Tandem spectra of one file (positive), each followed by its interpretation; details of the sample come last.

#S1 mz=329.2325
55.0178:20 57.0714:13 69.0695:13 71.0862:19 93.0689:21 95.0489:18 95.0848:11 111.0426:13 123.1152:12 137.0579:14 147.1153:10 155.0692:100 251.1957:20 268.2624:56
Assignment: Low-mass fragments fit 95.0848 C7H11+, 93.0689 C7H9+, 71.0862 C5H11+, 69.0695 C5H9+, 55.0178 C3H3O+.

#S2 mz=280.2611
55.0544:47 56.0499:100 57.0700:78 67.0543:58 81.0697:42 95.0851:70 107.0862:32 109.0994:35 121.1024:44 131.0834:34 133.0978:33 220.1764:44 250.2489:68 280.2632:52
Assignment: Low-mass fragments fit 95.0851 C7H11+, 67.0543 C5H7+, 57.0700 C4H9+, 56.0499 C3H6N+, 55.0544 C4H7+.

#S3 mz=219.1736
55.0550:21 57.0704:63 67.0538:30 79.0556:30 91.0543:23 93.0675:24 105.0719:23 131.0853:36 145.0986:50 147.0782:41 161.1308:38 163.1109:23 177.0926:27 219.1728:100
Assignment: The ion is C15H23O+.

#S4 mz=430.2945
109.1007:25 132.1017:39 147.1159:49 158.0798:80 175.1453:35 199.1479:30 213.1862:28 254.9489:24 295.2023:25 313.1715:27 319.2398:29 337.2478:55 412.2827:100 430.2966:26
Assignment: The ion is C26H40NO4+.

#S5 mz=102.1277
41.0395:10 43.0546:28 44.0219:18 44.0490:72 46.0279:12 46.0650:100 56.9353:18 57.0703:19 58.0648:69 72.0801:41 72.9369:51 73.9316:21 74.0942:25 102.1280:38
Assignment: Likely Triethylamine, CCN(CC)CC (C6H15N, [M+H]+). Confidence 0.77.
Fragment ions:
- 41.0395 C3H5+ (C3H11N lost)
- 43.0546 C3H7+ (C3H9N lost)
- 44.0490 C2H6N+ (C4H10 lost)
- 46.0650 C2H8N+ (C4H8 lost)
- 57.0703 C4H9+ (C2H7N lost)
- 58.0648 C3H8N+ (C3H8 lost)
- 72.0801 C4H10N+ (C2H6 lost)
- 102.1280 C6H16N+ precursor
Structure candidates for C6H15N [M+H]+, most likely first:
- 0.77 Triethylamine, CCN(CC)CC
- 0.23 not listed

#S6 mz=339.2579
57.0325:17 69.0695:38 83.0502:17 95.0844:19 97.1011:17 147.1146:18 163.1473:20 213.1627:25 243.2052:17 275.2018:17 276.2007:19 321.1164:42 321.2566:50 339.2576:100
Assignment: Low-mass fragments fit 97.1011 C7H13+, 69.0695 C5H9+.

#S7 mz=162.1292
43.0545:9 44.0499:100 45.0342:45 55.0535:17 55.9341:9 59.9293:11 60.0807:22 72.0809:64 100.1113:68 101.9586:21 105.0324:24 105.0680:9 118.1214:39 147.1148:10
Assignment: Low-mass fragments fit 100.1113 C6H14N+, 60.0807 C3H10N+, 44.0499 C2H6N+, 43.0545 C3H7+.

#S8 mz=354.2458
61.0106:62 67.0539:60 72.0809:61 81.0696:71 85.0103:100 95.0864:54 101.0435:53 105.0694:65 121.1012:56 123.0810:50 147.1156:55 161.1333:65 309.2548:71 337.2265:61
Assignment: Ion formula probably C20H36NO2S+. Confidence 0.54.
Fragment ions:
- 61.0106 C2H5S+
- 67.0539 C5H7+
- 72.0809 C4H10N+
- 81.0696 C6H9+
- 85.0103 C4H5S+
- 95.0864 C7H11+
- 105.0694 C8H9+
- 121.1012 C9H13+
- 123.0810 C8H11O+
- 147.1156 C11H15+

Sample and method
Source: Homo sapiens
Acquired on: 6545 Q-TOF LC/MS
Project: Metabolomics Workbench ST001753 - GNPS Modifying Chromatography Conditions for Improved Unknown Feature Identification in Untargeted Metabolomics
Keywords: GNPS
Repository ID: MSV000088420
